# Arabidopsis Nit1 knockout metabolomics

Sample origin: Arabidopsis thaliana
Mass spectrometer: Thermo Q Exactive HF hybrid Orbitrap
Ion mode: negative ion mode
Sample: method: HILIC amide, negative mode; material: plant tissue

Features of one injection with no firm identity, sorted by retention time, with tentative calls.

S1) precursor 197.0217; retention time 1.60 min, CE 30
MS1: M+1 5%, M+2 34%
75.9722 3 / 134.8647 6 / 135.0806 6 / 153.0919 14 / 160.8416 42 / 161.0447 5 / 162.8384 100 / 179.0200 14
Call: Likely inorganic or metal-containing ion. (p = 0.80)

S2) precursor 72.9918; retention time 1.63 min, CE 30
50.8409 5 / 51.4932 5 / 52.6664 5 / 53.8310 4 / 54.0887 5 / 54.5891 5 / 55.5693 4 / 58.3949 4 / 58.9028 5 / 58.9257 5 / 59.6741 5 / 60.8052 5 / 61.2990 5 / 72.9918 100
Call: Likely inorganic or metal-containing ion. (p = 0.65)

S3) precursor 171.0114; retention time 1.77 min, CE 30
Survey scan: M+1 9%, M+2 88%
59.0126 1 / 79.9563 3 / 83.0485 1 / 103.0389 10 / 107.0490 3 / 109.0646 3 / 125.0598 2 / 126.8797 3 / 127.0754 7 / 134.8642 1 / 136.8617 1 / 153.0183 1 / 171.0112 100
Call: Ion formula probably C7H7O3S-.

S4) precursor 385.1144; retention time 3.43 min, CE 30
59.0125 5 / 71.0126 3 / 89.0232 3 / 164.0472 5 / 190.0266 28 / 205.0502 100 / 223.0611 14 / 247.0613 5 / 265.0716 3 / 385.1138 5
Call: C17H21O10-; most likely C17H22O10 as [M-H]-. No structure assigned.

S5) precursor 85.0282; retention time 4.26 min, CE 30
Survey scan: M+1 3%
55.0176 100 [C3H3O- loss of CH2O] / 57.0333 74 [C3H5O- loss of CO] / 62.0090 8 / 85.0283 40 [C4H5O2- precursor]
Call: Ion formula probably C4H5O2-. (p = 0.59).
Ranked candidates for C4H6O2 [M-H]-: Methacrylic acid, C=C(C)C(=O)O, p=0.10; none of these, p=0.90

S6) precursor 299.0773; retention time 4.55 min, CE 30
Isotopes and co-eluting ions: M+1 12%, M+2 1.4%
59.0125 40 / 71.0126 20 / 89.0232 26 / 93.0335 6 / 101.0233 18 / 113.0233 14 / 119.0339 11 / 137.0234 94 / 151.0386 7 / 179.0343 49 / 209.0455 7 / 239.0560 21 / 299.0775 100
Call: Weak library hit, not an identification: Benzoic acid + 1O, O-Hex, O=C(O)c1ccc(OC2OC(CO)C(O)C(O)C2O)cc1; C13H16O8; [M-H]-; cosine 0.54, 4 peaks. Tentative formulas, best first: C14H11N4O4- 0.12. Precursor loses C6H10O5 to 137.0234. Fragments with one fitting formula: 113.0233 C5H5O3-, 101.0233 C4H5O3-, 89.0232 C3H5O3-, 71.0126 C3H3O2-, 59.0125 C2H3O2-.

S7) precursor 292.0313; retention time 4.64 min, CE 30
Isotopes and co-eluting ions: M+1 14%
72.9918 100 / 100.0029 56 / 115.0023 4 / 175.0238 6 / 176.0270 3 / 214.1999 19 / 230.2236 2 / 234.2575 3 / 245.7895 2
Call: Probably not a sample metabolite as such: magnesium adduct ion, MgC11H10NO7-. (p = 0.64)

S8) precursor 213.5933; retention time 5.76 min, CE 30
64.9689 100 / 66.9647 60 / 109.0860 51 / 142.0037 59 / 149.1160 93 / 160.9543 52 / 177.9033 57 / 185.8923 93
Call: Likely inorganic or metal-containing ion. (p = 0.65)
